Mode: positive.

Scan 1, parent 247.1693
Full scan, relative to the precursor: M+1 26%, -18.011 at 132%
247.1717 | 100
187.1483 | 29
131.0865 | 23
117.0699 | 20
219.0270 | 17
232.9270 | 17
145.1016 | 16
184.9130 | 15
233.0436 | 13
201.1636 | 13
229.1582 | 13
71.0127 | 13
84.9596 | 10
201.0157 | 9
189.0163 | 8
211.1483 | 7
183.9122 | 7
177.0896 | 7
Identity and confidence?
Neutral losses: H2O to 229.1582, 2 H2O to 211.1483, CH2O2 to 201.1636, C2H4O2 to 187.1483. Fragments with one fitting formula: 145.1016 C11H13+, 117.0699 C9H9+, 71.0127 C3H3O2+. It comes off at 670 s. CE 32.

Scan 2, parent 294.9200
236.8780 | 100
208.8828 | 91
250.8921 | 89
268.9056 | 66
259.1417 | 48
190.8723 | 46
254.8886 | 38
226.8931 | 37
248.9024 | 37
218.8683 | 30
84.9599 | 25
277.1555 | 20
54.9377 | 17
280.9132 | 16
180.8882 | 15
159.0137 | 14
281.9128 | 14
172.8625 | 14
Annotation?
Likely inorganic or metal-containing ion. It comes off at 667 s. CE 32.

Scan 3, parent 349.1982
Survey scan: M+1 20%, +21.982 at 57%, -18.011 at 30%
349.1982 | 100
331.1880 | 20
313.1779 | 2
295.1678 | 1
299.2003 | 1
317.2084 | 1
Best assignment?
Ion formula probably C18H30NaO5+. This scan alone may not settle the call. It comes off at 668 s. CE 32.
Annotated peaks: m/z 331.1880 C18H28NaO4+; m/z 349.1982 C18H30NaO5+ (precursor)

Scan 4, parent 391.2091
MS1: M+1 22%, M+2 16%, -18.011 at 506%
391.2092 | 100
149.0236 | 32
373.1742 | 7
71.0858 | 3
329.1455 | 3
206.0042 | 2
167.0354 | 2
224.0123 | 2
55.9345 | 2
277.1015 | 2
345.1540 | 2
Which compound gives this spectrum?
Ion formula probably C20H32NaO6+. This scan alone may not settle the call. It comes off at 670 s. CE 32.
Possible structures for C20H32O6 [M+Na]+ (probability): Rhomotoxin, CC1(O)CC23CC(O)C4(O)C(C5OC5C4(C)C)C(C)(O)C2CCC1C3O 0.11; not listed 0.89
Annotated peaks: m/z 71.0858 C5H11+; m/z 149.0236 C8H5O3+; m/z 391.2092 C20H32NaO6+ (precursor)

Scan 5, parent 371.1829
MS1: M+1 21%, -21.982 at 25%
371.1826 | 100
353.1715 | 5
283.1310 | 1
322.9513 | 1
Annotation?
Ion C20H28NaO5+, likely [M+Na]+ of C20H28O5; structure open. It comes off at 667 s. CE 32.
Possible structures for C20H28O5 [M+Na]+ (probability): Isocohumulone, CC(C)=CCC(=O)C1(O)C(O)=C(C(=O)C(C)C)C(=O)C1CC=C(C)C 0.08; Elisapterosin A, CC1CC2C3C(C)(C)OC4(O)C(=O)C5(O)C(C)CCC1C25C(=O)C34C 0.03; not listed 0.89
Annotated peaks: m/z 283.1310 C16H20NaO3+; m/z 353.1715 C20H26NaO4+; m/z 371.1826 C20H28NaO5+ (precursor)

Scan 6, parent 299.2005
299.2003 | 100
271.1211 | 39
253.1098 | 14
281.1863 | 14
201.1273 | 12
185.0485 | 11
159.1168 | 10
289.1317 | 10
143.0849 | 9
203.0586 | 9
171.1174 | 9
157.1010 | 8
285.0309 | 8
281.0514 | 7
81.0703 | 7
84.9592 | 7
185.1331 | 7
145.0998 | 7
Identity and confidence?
Ion formula probably C20H27O2+. The spectrum may be mixed. It comes off at 669 s. CE 32.

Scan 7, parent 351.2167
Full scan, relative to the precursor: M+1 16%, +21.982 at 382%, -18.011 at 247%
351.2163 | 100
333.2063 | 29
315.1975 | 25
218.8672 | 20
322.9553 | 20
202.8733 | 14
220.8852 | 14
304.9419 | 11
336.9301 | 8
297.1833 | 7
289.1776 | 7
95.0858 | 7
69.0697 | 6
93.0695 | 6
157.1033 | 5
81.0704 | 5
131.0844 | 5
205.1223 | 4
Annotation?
Ion C20H31O5+, likely [M+H]+ of C20H30O5; structure open. It comes off at 667 s. CE 32.

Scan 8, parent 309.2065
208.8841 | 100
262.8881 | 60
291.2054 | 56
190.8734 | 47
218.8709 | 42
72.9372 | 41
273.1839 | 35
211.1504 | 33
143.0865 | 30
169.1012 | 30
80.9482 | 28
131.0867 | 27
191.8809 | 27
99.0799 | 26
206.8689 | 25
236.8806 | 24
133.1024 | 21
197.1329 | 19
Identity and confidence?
The ion is C18H29O4+. This scan alone may not settle the call. The spectrum may be mixed. It comes off at 665 s. CE 32.

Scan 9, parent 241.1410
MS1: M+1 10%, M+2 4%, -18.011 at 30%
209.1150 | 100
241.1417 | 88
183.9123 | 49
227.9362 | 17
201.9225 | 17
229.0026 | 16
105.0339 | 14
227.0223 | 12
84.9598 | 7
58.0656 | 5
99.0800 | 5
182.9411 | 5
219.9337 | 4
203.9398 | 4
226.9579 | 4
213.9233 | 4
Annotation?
Ion formula probably C11H22NaO4+. This scan alone may not settle the call. It comes off at 669 s. CE 32.

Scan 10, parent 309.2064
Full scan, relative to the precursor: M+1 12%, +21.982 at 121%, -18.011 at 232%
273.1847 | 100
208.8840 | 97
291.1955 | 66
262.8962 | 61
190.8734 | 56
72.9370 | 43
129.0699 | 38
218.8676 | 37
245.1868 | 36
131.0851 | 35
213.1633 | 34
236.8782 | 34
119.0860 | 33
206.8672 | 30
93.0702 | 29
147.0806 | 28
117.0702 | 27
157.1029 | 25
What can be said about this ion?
Neutral losses: H2O to 291.1955, 2 H2O to 273.1847. Fragments with one fitting formula: 131.0851 C10H11+, 119.0860 C9H11+, 117.0702 C9H9+, 93.0702 C7H9+. It comes off at 669 s. CE 32.

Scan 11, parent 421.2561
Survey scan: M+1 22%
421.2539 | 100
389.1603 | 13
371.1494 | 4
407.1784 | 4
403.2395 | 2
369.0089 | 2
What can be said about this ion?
Ion formula probably C22H38NaO6+. This scan alone may not settle the call. It comes off at 667 s. CE 32.

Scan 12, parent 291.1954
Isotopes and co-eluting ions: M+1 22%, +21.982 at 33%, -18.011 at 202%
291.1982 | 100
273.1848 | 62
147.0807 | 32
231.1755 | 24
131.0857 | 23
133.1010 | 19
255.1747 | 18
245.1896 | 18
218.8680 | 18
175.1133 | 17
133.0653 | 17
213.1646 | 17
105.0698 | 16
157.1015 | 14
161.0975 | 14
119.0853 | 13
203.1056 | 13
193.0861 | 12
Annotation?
Neutral losses: H2O to 273.1848, 2 H2O to 255.1747, CH2O2 to 245.1896, C2H4O2 to 231.1755. Fragments with one fitting formula: 157.1015 C12H13+, 133.1010 C10H13+, 131.0857 C10H11+, 119.0853 C9H11+, 105.0698 C8H9+. It comes off at 668 s. CE 32.

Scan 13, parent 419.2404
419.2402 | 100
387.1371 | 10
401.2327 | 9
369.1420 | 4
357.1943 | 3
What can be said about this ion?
The ion is C22H36NaO6+. This scan alone may not settle the call. It comes off at 665 s. CE 32.

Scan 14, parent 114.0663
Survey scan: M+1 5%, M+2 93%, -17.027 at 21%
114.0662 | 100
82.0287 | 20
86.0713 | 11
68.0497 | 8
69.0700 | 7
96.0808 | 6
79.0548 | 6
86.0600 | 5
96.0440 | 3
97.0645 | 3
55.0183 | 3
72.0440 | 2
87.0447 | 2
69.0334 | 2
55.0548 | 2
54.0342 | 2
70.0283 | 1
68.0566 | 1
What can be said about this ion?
The ion is C4H8N3O+. It comes off at 667 s. CE 32.

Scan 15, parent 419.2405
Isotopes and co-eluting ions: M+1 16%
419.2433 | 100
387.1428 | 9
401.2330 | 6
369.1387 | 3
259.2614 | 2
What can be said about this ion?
The ion is C22H36NaO6+. This scan alone may not settle the call. It comes off at 671 s. CE 32.

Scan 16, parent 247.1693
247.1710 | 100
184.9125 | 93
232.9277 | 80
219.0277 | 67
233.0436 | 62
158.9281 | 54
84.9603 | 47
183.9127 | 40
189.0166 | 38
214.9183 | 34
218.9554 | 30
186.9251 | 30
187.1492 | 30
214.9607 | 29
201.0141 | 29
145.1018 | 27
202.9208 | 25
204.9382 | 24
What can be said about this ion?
Neutral losses: C2H4O2 to 187.1492. Fragments with one fitting formula: 145.1018 C11H13+. The spectrum may be mixed. It comes off at 665 s. CE 32.

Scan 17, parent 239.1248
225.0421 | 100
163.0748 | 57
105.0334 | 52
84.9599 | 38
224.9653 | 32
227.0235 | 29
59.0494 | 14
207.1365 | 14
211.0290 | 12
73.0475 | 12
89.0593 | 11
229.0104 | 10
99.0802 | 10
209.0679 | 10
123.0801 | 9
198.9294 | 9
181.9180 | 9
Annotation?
Likely siloxane background ion. This scan alone may not settle the call. The spectrum may be mixed. It comes off at 664 s. CE 32.

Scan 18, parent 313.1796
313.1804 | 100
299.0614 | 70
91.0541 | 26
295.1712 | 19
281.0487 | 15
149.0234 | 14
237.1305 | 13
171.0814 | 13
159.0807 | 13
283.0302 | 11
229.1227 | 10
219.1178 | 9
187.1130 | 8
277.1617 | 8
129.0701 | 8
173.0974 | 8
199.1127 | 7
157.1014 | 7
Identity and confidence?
Fragments with one fitting formula: 157.1014 C12H13+, 129.0701 C10H9+, 91.0541 C7H7+. Possible markers: 91.0541 (benzyl or tropylium). The spectrum may be mixed. It comes off at 665 s. CE 32.

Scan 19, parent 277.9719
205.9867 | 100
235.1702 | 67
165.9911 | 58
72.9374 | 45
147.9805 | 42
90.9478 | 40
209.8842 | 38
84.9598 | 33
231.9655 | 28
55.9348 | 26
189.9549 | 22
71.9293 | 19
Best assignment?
Likely inorganic or metal-containing ion. It comes off at 670 s. CE 32.

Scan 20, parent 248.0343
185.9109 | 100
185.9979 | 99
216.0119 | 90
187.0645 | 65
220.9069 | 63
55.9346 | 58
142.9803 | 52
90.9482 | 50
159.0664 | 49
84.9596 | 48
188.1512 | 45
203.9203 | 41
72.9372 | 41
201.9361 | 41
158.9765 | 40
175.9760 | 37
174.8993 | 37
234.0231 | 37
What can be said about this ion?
Likely inorganic or metal-containing ion. It comes off at 669 s. CE 32.

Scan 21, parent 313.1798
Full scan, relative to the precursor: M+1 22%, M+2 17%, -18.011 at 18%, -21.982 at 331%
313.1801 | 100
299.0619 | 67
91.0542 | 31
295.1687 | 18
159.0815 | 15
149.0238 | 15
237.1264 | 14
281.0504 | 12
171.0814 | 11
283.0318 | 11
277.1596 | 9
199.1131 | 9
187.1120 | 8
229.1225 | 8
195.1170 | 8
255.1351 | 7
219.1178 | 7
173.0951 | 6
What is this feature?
Neutral losses: H2O to 295.1687, 2 H2O to 277.1596. Fragments with one fitting formula: 91.0542 C7H7+. Possible markers: 91.0542 (benzyl or tropylium). It comes off at 670 s. CE 32.

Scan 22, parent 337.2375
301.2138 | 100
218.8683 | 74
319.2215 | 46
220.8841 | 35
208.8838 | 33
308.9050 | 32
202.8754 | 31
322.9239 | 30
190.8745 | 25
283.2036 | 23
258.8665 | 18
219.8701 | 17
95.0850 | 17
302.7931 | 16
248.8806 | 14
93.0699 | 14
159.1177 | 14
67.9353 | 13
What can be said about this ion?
Ion C20H33O4+, likely [M+H]+ of C20H32O4; structure open. Some main peaks are unassigned, so the spectrum may be mixed. The spectrum may be mixed. It comes off at 665 s. CE 32.

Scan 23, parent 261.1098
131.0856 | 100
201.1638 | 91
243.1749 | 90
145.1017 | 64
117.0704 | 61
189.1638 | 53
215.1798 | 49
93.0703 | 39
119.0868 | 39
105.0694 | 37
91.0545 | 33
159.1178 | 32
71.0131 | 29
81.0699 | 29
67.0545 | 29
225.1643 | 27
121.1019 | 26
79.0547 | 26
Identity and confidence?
Fragments with one fitting formula: 145.1017 C11H13+, 131.0856 C10H11+, 117.0704 C9H9+, 105.0694 C8H9+, 93.0703 C7H9+, 91.0545 C7H7+, 81.0699 C6H9+, 79.0547 C6H7+, 71.0131 C3H3O2+, 67.0545 C5H7+. Possible markers: 91.0545 (benzyl or tropylium). The spectrum may be mixed. It comes off at 671 s. CE 32.

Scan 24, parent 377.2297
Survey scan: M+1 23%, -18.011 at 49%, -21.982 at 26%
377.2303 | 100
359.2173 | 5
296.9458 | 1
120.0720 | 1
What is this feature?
Ion formula probably C20H34NaO5+. It comes off at 665 s. CE 32.

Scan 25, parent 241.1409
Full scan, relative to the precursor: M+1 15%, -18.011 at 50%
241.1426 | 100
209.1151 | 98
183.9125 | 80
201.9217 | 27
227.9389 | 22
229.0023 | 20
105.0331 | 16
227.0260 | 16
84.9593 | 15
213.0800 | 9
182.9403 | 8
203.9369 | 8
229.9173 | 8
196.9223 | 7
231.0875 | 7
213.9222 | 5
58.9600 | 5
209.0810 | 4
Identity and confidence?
Ion formula probably C11H22NaO4+. This scan alone may not settle the call. It comes off at 665 s. CE 32.

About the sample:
Sample origin: Homo sapiens
Instrument: Thermo Q Exactive HF-X Orbitrap
Birth outcome: Live birth
Clinical group: normal semen quality
Material: seminal plasma
Sample: seminal quality: NSQ; chromatography: Reversed phase; Acquity UPLC HSS T3 C18 (100 x 2.1mm, 1.8um)
Study: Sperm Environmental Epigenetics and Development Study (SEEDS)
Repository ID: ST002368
